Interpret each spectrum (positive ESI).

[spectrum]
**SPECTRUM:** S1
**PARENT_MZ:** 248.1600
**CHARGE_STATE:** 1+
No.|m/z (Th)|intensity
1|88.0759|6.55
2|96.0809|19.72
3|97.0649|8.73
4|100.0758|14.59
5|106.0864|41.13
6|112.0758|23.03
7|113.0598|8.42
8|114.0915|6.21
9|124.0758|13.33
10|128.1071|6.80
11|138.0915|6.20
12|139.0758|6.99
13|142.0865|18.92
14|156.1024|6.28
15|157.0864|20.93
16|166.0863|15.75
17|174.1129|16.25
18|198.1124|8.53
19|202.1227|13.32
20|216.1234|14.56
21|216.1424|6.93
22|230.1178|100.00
Low-mass fragments fit 174.1129 C8H16NO3+, 157.0864 C8H13O3+, 156.1024 C8H14NO2+, 142.0865 C7H12NO2+, 128.1071 C7H14NO+, 114.0915 C6H12NO+, 113.0598 C6H9O2+, 112.0758 C6H10NO+, 106.0864 C4H12NO2+, 100.0758 C5H10NO+, 97.0649 C6H9O+, 96.0809 C6H10N+, 88.0759 C4H10NO+. Elutes at 219 s.

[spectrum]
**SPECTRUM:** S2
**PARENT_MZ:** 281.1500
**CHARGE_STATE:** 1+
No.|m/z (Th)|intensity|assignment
1|85.0287|12.24|C4H5O2+
2|87.0442|5.50|C4H7O2+
3|89.0599|18.82|
4|99.0443|5.69|C5H7O2+
5|113.0599|14.24|C6H9O2+
6|124.0761|10.20|C7H10NO+
7|127.0756|8.68|C7H11O2+
8|133.0860|17.69|
9|143.0705|14.59|C7H11O3+
10|146.0603|6.15|C9H8NO+
11|151.1116|4.80|C10H15O+
12|208.1332|5.10|C12H18NO2+ loss of C2H3NO2
13|221.1305|8.62|
14|222.1130|5.00|C12H16NO3+ loss of C2H5NO
15|231.1220|6.95|
16|231.1497|5.67|
17|236.1284|6.14|C13H18NO3+ loss of CH3NO
18|249.1235|33.54|C13H17N2O3+ loss of CH4O
19|263.1441|16.77|
20|263.1768|8.81|
21|264.1236|6.91|C14H18NO4+ loss of NH3
22|281.1510|100.00|C14H21N2O4+ precursor
Ion C14H21N2O4+, likely [M+H]+ of C14H20N2O4; structure open. A better scan would help confirm this. Elutes at 220 s.

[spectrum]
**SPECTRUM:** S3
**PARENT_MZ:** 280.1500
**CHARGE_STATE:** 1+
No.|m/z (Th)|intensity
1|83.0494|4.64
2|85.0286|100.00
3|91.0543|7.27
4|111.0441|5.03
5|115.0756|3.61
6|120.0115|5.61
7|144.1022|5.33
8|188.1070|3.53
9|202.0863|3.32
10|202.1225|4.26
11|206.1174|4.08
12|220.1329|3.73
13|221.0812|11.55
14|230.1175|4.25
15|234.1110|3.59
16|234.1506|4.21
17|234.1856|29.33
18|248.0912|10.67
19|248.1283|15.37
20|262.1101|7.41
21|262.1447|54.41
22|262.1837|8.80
Low-mass fragments fit 144.1022 C7H14NO2+, 85.0286 C4H5O2+. Elutes at 220 s.

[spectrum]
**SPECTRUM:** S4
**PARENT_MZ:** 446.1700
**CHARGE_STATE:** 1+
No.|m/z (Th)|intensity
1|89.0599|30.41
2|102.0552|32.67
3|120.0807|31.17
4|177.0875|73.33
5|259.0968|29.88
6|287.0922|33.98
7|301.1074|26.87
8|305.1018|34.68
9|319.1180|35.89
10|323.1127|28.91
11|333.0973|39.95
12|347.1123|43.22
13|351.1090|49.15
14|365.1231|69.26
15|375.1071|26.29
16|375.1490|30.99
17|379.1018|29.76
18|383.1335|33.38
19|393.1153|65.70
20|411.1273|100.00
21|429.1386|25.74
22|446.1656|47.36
Low-mass fragments fit 120.0807 C8H10N+, 102.0552 C4H8NO2+, 89.0599 C4H9O2+. Elutes at 221 s.

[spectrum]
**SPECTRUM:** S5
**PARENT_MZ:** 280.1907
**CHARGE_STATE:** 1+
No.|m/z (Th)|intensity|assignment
1|83.0493|1.27|C5H7O+
2|85.0286|30.66|C4H5O2+
3|91.0544|2.37|C7H7+
4|95.0857|1.30|C7H11+
5|111.0444|1.52|C6H7O2+
6|120.0115|4.02|
7|144.1020|1.45|C7H14NO2+
8|188.1072|0.96|
9|202.1226|1.24|C13H16NO+ loss of C3H10O2
10|216.1044|0.94|
11|220.1335|1.17|
12|221.0811|3.13|
13|230.1181|1.07|
14|234.1118|1.18|
15|234.1855|5.59|C15H24NO+ loss of CH2O2
16|244.0988|0.99|
17|248.0926|4.02|
18|248.1291|3.92|
19|262.1088|2.81|
20|262.1447|14.06|
21|262.1834|2.06|
22|280.1917|100.00|C16H26NO3+ precursor
Tentative composition C16H26NO3+. Elutes at 221 s.

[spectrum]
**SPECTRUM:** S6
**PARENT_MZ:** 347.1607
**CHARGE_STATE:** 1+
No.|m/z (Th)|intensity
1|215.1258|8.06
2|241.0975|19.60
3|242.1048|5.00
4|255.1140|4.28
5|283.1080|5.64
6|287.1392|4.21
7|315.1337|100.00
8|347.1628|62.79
Mass differences fit CH4O to 315.1337. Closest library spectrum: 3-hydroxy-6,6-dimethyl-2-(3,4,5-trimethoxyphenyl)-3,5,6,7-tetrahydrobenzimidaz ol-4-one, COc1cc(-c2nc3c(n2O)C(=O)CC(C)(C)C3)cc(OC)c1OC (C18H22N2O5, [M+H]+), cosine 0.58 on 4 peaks; too weak to name it. Elutes at 222 s.

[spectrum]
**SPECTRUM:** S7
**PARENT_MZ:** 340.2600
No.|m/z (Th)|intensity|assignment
1|96.0809|23.65|C6H10N+
2|113.1074|10.47|C6H13N2+
3|114.0915|25.05|C6H12NO+
4|115.0391|5.95|C5H7O3+
5|127.0391|3.35|
6|139.0392|4.98|C7H7O3+
7|153.0549|4.19|C8H9O3+
8|155.0343|5.93|
9|181.0498|8.24|
10|209.1653|51.07|C12H21N2O+
11|223.0607|5.01|
12|226.1917|5.83|C12H24N3O+
13|227.1414|3.92|
14|227.1758|22.57|C12H23N2O2+
15|273.0973|4.36|
16|308.1094|5.03|
17|322.1301|6.01|
18|322.1662|3.42|
19|322.2491|100.00|C18H32N3O2+ loss of H2O
20|323.1149|5.54|
21|323.1580|3.42|
22|340.2586|95.80|C18H34N3O3+ precursor
[M+H]+ of C18H33N3O3; best candidate, uncertain: O=C1CCCCCNC(=O)CCCCCNC(=O)CCCCCN1. Likely class: Lactams. Elutes at 222 s.
Ranked candidates: 0.66 O=C1CCCCCNC(=O)CCCCCNC(=O)CCCCCN1 as [M+H]+ | 0.03 6-[6-(6-aminohexanoylamino)hexanoylamino]hexanoic acid, NCCCCCC(=O)NCCCCCC(=O)NCCCCCC(=O)O as [M+H-H2O]+ | 0.31 something else

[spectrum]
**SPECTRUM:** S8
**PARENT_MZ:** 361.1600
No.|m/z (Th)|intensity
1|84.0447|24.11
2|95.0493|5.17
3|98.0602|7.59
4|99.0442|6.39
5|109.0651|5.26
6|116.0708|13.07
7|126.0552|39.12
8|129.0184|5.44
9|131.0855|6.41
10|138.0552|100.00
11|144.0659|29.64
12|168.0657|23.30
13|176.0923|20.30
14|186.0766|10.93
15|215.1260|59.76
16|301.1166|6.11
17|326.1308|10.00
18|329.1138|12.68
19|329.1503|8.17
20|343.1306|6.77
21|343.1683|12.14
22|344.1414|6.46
Low-mass fragments fit 168.0657 C8H10NO3+, 144.0659 C6H10NO3+, 138.0552 C7H8NO2+, 131.0855 C10H11+, 126.0552 C6H8NO2+, 116.0708 C5H10NO2+, 109.0651 C7H9O+, 99.0442 C5H7O2+, 98.0602 C5H8NO+, 95.0493 C6H7O+, 84.0447 C4H6NO+. Elutes at 223 s.

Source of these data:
Source given for the study: environmental samples
MS platform: Q Exactive
Extract: solid-phase extraction (PPL)
Setting: coral reef, Moorea
Material: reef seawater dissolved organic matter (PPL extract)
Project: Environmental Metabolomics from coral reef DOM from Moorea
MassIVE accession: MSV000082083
